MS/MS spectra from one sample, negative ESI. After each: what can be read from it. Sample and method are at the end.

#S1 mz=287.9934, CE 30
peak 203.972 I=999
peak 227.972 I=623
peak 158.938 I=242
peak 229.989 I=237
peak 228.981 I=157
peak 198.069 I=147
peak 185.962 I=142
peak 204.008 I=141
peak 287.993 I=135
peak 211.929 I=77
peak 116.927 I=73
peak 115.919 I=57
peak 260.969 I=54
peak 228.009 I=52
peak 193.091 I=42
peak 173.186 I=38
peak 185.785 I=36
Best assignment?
Likely inorganic or metal-containing ion. Confidence 0.80. The spectrum may be mixed. Observed at 744 s.

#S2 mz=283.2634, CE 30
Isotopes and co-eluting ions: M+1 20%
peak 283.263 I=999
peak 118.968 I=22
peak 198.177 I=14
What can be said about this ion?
Best ion formula, uncertain: C18H35O2-. Observed at 744 s.

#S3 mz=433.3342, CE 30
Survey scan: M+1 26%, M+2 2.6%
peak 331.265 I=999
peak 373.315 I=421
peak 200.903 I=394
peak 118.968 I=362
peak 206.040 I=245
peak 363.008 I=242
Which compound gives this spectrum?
Best ion formula, uncertain: C27H45O4-. This scan alone may not settle the call. Observed at 744 s.

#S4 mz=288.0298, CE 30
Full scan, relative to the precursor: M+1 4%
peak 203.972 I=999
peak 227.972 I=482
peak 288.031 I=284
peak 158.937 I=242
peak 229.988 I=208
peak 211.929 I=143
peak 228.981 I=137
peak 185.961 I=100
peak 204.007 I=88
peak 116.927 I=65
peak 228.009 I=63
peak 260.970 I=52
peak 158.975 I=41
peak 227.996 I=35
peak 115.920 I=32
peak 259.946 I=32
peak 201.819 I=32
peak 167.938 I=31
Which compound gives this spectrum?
Likely inorganic or metal-containing ion. Confidence 0.80. Observed at 745 s.

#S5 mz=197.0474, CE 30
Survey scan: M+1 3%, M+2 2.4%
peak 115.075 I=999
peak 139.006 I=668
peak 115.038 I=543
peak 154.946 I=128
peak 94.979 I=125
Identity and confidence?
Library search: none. Tentative formulas, best first: C6H13O5S- 0.85. The first would be C6H14O5S as [M-H]-. Under C6H13O5S-: peaks explained: 139.006 C3H7O4S-, 115.075 C6H11O2-, 115.038 C5H7O3-. Observed at 745 s.

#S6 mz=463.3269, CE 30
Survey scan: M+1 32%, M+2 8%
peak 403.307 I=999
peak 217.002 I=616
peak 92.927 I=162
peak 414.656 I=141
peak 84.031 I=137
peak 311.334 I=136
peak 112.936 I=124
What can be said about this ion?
Best ion formula, uncertain: C24H47O8-. This scan alone may not settle the call. Much of the strong signal is not assigned to this ion. Observed at 745 s.

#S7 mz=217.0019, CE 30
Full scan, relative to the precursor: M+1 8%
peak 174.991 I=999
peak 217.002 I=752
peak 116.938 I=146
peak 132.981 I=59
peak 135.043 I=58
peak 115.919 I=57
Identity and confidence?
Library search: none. Tentative formulas, best first: C4H11O6P2- 0.46. Precursor loses C2H2O to 174.991. Observed at 745 s.

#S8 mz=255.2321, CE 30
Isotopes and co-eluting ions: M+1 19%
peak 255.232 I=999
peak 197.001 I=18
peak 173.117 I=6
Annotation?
Best ion formula, uncertain: C16H31O2-. Observed at 746 s.

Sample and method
Species: Homo sapiens
MS platform: Thermo Q Exactive Plus Orbitrap
Study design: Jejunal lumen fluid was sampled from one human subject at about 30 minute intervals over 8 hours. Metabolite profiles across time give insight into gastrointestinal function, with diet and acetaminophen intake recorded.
Method: CSH, negative mode
Material: jejunum lumen supernatant
Time: time point 8
Sample metadata: factor: Time point 8
Study: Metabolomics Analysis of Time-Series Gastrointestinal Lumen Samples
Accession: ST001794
